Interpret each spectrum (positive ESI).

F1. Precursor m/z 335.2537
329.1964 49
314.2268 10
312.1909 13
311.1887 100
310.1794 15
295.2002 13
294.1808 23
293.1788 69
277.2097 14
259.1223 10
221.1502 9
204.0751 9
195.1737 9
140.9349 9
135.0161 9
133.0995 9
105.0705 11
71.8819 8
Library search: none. No confident formula. Retention time: 636 s.

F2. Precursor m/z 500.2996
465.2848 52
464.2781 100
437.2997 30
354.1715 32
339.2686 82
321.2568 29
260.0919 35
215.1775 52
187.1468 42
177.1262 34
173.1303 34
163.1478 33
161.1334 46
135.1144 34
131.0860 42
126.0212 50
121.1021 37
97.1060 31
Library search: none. No confident formula. Mass differences fit 2 H2O to 464.2781. Low-mass fragments fit 163.1478 C12H19+. Retention time: 453 s.

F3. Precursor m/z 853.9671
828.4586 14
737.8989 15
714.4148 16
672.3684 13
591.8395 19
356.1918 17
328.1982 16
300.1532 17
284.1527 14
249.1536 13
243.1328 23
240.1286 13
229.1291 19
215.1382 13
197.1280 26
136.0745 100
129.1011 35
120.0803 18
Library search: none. No confident formula. Retention time: 414 s.

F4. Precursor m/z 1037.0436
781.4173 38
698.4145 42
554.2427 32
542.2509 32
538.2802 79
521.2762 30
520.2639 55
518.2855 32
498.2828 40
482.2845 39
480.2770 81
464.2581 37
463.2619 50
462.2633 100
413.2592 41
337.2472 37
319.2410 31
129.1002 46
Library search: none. No confident formula. Retention time: 363 s.

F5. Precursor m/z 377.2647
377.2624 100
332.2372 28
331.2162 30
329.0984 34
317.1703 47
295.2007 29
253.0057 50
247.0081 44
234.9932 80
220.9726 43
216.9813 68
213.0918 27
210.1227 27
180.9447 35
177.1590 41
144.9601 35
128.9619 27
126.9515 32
Ion formula probably C21H38NaO4+. Another ion of the same compound would help confirm this. Much of the strong signal is not assigned to this ion. Retention time: 630 s.

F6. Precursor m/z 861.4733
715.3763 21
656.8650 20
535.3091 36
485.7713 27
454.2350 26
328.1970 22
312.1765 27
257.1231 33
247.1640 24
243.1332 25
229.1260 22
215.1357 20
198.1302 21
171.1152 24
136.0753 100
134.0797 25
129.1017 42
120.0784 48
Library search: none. No confident formula. Low-mass fragments fit 136.0753 C8H10NO+. Possible markers: 136.0753 (tyrosine immonium). Retention time: 428 s.

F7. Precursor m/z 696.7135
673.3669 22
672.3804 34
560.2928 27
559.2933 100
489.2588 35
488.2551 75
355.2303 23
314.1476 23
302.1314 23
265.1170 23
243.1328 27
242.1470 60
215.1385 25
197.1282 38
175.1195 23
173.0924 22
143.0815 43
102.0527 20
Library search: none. No confident formula. Low-mass fragments fit 143.0815 C6H11N2O2+. Retention time: 454 s.

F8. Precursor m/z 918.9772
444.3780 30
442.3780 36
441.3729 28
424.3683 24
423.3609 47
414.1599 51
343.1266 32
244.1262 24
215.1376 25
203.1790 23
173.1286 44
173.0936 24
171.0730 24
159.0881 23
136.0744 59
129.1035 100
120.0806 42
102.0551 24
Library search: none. No confident formula. Low-mass fragments fit 102.0551 C4H8NO2+. Retention time: 424 s.

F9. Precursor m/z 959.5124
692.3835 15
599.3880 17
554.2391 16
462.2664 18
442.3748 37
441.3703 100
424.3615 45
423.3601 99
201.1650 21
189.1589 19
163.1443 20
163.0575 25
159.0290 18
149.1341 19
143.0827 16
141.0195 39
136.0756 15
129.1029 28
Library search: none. No confident formula. Low-mass fragments fit 136.0756 C8H10NO+. Possible markers: 136.0756 (tyrosine immonium). Retention time: 412 s.

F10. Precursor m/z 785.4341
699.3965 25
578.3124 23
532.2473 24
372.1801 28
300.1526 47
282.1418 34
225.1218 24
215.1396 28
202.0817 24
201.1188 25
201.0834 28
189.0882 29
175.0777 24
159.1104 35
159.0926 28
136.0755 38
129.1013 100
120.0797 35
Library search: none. No confident formula. Low-mass fragments fit 136.0755 C8H10NO+. Possible markers: 136.0755 (tyrosine immonium). Retention time: 449 s.

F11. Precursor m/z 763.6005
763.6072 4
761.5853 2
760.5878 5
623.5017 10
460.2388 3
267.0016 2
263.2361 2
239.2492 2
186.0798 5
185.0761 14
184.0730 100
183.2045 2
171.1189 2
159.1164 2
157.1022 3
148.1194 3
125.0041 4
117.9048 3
Ion formula probably C42H85NO8P+. The selected precursor is its M+1 isotope peak. Retention time: 785 s.

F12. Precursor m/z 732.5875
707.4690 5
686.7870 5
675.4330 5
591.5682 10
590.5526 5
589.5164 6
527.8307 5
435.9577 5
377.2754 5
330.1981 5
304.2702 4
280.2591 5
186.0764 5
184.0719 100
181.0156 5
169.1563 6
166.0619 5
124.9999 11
Ion formula probably C41H83NO7P+. Likely class: Glycerophospholipids. Retention time: 809 s.
Peaks:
- 591.5682 C39H75O3+
- 589.5164 C38H69O4+
- 184.0719 C5H15NO4P+
- 166.0619 C5H13NO3P+
- 124.9999 C2H6O4P+

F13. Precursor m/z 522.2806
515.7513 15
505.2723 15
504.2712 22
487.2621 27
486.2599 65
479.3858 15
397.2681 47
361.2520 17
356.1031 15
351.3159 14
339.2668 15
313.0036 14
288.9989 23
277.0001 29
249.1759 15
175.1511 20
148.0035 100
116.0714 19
Ion formula probably C24H45NO9P+. The call may need more than this one scan. Retention time: 421 s.

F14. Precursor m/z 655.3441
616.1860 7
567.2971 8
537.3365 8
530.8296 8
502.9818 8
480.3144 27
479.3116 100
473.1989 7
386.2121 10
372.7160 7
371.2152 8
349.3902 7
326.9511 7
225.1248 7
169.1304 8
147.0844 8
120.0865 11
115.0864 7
Ion formula probably C35H52NaO10+. Retention time: 495 s.
Peaks:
- 479.3116 C29H44NaO4+
- 225.1248 C14H18NaO+

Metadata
Organism: Mus musculus
Mass spectrometer: maXis
Preparation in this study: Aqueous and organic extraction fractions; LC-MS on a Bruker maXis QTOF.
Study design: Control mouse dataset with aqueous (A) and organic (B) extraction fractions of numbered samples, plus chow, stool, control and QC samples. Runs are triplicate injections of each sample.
Extract: aqueous
Project: Mouse dataset
Keywords: Mouse
